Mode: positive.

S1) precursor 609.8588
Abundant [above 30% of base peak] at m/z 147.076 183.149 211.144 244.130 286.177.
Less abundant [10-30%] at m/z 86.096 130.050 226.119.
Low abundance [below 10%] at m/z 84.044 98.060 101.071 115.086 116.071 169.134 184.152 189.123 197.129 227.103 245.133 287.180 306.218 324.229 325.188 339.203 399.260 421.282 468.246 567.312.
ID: Low-mass fragments fit 147.076 C5H11N2O3+, 130.050 C5H8NO3+, 101.071 C4H9N2O+, 86.096 C5H12N+, 84.044 C4H6NO+. RT 308 s.

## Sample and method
Organism or sample type: Escherichia coli
Mass spectrometer: Orbitrap ID-X
Preparation in this study: Culture extracts made by butanol extraction, XAD resin adsorption or methanol pellet extraction; non-targeted LC-MS/MS on an Orbitrap ID-X.
Method: Orbitrap ID-X LC-MS/MS
Extract: XAD resin
Medium: LB
Study: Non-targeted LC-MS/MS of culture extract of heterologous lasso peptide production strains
